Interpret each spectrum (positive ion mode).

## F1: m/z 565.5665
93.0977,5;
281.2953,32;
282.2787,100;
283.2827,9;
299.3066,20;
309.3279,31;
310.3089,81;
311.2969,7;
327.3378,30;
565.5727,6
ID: Likely N-[2-(hexadecanoylamino)ethyl]octadecanamide, CCCCCCCCCCCCCCCCCC(=O)NCCNC(=O)CCCCCCCCCCCCCCC or a close isomer (C36H72N2O2, [M+H]+). Class: Fatty Acyls. (p = 0.73). tR 6.0 min.
Possible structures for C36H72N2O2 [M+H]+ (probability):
  N-[2-(hexadecanoylamino)ethyl]octadecanamide, CCCCCCCCCCCCCCCCCC(=O)NCCNC(=O)CCCCCCCCCCCCCCC, p=0.73
  not listed, p=0.27
Fragment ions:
  281.2953 C18H37N2+
  282.2787 C18H36NO+
  299.3066 C18H39N2O+
  309.3279 C20H41N2+
  327.3378 C20H43N2O+
  565.5727 precursor

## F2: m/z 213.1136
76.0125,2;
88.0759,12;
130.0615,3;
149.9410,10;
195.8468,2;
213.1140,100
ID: Reads as inorganic or metal-containing ion. This scan alone may not settle the call. (p = 0.78). tR 6.0 min.

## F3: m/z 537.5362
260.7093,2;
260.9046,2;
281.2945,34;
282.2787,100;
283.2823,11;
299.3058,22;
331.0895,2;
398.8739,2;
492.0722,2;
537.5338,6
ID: [M+H]+ of C34H68N2O2; a weak lead is N-[2-(hexadecanoylamino)ethyl]hexadecanamide, CCCCCCCCCCCCCCCC(=O)NCCNC(=O)CCCCCCCCCCCCCCC or something close to it. Class: Fatty Acyls. (p = 0.68). tR 6.1 min.
Possible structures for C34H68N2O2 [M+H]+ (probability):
  N-[2-(hexadecanoylamino)ethyl]hexadecanamide, CCCCCCCCCCCCCCCC(=O)NCCNC(=O)CCCCCCCCCCCCCCC, p=0.68
  not listed, p=0.32
Fragment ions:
  281.2945 C18H37N2+
  282.2787 C18H36NO+
  299.3058 C18H39N2O+
  537.5338 precursor

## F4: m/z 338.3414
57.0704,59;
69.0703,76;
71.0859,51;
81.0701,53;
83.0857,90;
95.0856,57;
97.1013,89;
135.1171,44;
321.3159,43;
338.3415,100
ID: C22H44NO+; most likely C22H43NO as [M+H]+. No structure assigned. Class: Fatty Acyls. (p = 0.95). tR 6.1 min.
Fragment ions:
  57.0704 C4H9+
  69.0703 C5H9+
  71.0859 C5H11+
  81.0701 C6H9+
  83.0857 C6H11+
  95.0856 C7H11+
  97.1013 C7H13+
  135.1171 C10H15+
  321.3159 C22H41O+ (loss of NH3)
  338.3415 precursor

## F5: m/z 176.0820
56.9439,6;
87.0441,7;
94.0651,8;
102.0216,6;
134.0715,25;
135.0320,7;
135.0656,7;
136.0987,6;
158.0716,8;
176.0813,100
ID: C9H10N3O+; most likely C9H9N3O as [M+H]+. No structure assigned. (p = 0.87). tR 6.1 min.
Possible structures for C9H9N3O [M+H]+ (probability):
  1-(3-methylimidazo[4,5-b]pyridin-7-yl)ethanone, CC(=O)c1ccnc2c1ncn2C, p=0.20
  1-(4-amino-1H-pyrrolo[2,3-b]pyridin-3-yl)ethanone, CC(=O)c1c[nH]c2nccc(N)c12, p=0.05
  not listed, p=0.75
Fragment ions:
  94.0651 C6H8N+ (loss of C3H2N2O)
  134.0715 C7H8N3+ (loss of C2H2O)
  158.0716 C9H8N3+ (loss of H2O)
  176.0813 precursor

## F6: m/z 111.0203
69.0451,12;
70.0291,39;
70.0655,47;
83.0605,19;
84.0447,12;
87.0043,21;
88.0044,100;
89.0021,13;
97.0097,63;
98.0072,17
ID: No confident formula. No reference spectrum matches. tR 6.1 min.

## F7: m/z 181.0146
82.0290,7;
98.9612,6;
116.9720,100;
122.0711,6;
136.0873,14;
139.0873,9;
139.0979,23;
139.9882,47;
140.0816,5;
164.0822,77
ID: Reads as inorganic or metal-containing ion. This scan alone may not settle the call. (p = 0.78). tR 6.2 min.

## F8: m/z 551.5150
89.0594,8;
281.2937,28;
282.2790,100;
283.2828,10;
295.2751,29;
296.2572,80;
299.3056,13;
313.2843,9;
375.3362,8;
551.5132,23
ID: Ion formula probably C34H67N2O3+. (p = 0.84). tR 6.3 min.
Fragment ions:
  282.2790 C18H36NO+
  295.2751 C18H35N2O+
  299.3056 C18H39N2O+
  313.2843 C18H37N2O2+
  551.5132 precursor

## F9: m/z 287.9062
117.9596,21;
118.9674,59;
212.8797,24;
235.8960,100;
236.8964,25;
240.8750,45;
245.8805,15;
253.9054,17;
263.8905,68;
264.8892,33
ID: Reads as inorganic or metal-containing ion. (p = 0.80). tR 6.3 min.

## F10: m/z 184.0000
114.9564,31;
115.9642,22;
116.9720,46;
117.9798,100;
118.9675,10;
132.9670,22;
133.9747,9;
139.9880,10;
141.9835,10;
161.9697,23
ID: Reads as inorganic or metal-containing ion. (p = 0.80). tR 6.3 min.

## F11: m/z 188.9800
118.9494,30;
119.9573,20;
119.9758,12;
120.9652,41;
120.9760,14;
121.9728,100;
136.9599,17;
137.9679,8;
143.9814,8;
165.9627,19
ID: Reads as inorganic or metal-containing ion. (p = 0.80). tR 6.3 min.

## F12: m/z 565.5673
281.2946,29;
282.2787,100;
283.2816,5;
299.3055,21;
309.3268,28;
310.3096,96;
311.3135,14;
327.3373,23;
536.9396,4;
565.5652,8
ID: Likely N-[2-(hexadecanoylamino)ethyl]octadecanamide, CCCCCCCCCCCCCCCCCC(=O)NCCNC(=O)CCCCCCCCCCCCCCC or a close isomer (C36H72N2O2, [M+H]+). Class: Fatty Acyls. (p = 0.73). tR 6.4 min.
Possible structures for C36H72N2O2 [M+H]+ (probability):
  N-[2-(hexadecanoylamino)ethyl]octadecanamide, CCCCCCCCCCCCCCCCCC(=O)NCCNC(=O)CCCCCCCCCCCCCCC, p=0.73
  not listed, p=0.27
Fragment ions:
  281.2946 C18H37N2+
  282.2787 C18H36NO+
  299.3055 C18H39N2O+
  309.3268 C20H41N2+
  310.3096 C20H40NO+
  327.3373 C20H43N2O+
  565.5652 precursor

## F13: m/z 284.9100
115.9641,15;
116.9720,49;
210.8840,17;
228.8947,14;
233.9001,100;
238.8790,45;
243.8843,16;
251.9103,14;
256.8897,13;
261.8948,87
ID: Reads as inorganic or metal-containing ion. (p = 0.80). tR 6.4 min.

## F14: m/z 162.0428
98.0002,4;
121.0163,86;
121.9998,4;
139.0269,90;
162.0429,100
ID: Probably not a sample metabolite as such: calcium adduct ion, CaC2H10N4O2+. (p = 0.67). tR 6.4 min.

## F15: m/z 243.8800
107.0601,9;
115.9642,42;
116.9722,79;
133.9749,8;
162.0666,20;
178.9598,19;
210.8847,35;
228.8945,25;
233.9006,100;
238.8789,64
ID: Reads as inorganic or metal-containing ion. (p = 0.80). tR 6.4 min.

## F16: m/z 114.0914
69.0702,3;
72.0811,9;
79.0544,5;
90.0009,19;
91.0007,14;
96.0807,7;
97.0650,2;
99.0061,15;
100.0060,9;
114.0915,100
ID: C6H12NO+; most likely C6H11NO as [M+H]+. No structure assigned. tR 6.4 min.

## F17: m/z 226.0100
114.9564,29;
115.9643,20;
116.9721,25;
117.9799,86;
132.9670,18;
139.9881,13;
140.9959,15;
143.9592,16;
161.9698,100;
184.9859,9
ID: Reads as inorganic or metal-containing ion. (p = 0.80). tR 6.4 min.

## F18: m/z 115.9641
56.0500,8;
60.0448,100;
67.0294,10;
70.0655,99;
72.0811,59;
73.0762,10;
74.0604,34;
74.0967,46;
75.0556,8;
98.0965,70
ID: No confident formula. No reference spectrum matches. tR 6.4 min.

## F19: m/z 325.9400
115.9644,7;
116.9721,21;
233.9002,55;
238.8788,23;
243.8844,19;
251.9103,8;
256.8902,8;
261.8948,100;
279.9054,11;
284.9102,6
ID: Reads as inorganic or metal-containing ion. (p = 0.80). tR 6.4 min.

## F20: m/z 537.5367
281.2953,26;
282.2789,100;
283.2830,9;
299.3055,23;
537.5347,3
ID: [M+H]+ of C34H68N2O2; a weak lead is N-[2-(hexadecanoylamino)ethyl]hexadecanamide, CCCCCCCCCCCCCCCC(=O)NCCNC(=O)CCCCCCCCCCCCCCC or something close to it. Class: Fatty Acyls. (p = 0.68). tR 6.4 min.
Possible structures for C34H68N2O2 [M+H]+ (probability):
  N-[2-(hexadecanoylamino)ethyl]hexadecanamide, CCCCCCCCCCCCCCCC(=O)NCCNC(=O)CCCCCCCCCCCCCCC, p=0.68
  not listed, p=0.32
Fragment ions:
  281.2953 C18H37N2+
  282.2789 C18H36NO+
  299.3055 C18H39N2O+
  537.5347 precursor

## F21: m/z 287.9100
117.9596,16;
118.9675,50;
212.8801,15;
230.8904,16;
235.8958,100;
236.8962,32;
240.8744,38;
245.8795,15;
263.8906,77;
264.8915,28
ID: Reads as inorganic or metal-containing ion. (p = 0.80). tR 6.5 min.

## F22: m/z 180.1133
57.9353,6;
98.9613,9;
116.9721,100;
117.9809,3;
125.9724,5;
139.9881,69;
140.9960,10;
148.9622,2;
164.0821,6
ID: Reads as inorganic or metal-containing ion. This scan alone may not settle the call. (p = 0.78). tR 6.5 min.

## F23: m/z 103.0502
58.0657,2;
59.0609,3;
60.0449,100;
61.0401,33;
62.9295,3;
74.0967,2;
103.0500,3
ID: Likely Acetylurea, CC(=O)NC(N)=O (C3H6N2O2, [M+H]+). (p = 0.80). tR 6.5 min.
Possible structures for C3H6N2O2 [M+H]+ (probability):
  Acetylurea, CC(=O)NC(N)=O, p=0.80
  not listed, p=0.20
Fragment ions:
  60.0449 C2H6NO+ (loss of HNCO)
  103.0500 precursor

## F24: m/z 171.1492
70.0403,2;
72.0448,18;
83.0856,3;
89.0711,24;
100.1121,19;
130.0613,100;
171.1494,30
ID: C9H19N2O+; most likely C9H18N2O as [M+H]+. No structure assigned. Some main peaks are unassigned, so the spectrum may be mixed. tR 6.5 min.

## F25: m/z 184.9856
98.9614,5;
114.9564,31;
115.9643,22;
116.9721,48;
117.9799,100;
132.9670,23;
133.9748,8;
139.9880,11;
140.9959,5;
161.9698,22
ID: Reads as inorganic or metal-containing ion. (p = 0.80). tR 6.5 min.

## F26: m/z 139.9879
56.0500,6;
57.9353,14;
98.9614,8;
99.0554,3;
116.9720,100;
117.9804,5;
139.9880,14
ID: Reads as inorganic or metal-containing ion. (p = 0.80). tR 6.5 min.

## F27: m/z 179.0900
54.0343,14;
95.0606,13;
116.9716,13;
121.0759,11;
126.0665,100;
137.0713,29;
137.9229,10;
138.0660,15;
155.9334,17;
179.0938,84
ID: Fragments with one fitting formula: 126.0665 C5H8N3O+, 95.0606 C5H7N2+, 54.0343 C3H4N+. No confident formula. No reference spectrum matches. tR 6.6 min.

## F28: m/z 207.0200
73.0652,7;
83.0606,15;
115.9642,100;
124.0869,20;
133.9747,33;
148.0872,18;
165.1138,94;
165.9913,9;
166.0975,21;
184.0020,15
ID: No confident formula. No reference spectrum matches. tR 6.6 min.

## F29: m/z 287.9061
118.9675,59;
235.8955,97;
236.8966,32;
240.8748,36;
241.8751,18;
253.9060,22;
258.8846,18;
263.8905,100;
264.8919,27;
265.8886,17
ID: Reads as inorganic or metal-containing ion. (p = 0.80). tR 6.6 min.

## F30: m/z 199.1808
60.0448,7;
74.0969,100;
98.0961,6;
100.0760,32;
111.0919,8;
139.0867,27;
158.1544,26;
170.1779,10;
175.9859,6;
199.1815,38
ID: C11H23N2O+; most likely C11H22N2O as [M+H]+. No structure assigned. (p = 0.84). tR 6.7 min.
Possible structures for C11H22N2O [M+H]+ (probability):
  3-cyclohexyl-1,1-diethylurea, CCN(CC)C(=O)NC1CCCCC1, p=0.36
  not listed, p=0.64
Fragment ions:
  60.0448 C2H6NO+
  74.0969 C4H12N+
  98.0961 C6H12N+
  100.0760 C5H10NO+ (loss of C6H13N)
  111.0919 C6H11N2+ (loss of C5H12O)
  158.1544 C9H20NO+ (loss of C2H3N)
  199.1815 precursor

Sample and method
Source given for the study: environmental samples
Mass spectrometer: Q Exactive
Preparation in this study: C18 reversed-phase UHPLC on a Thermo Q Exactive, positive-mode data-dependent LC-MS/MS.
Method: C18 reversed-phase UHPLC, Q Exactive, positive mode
Dataset: EMP 500 Metabolomics
Repository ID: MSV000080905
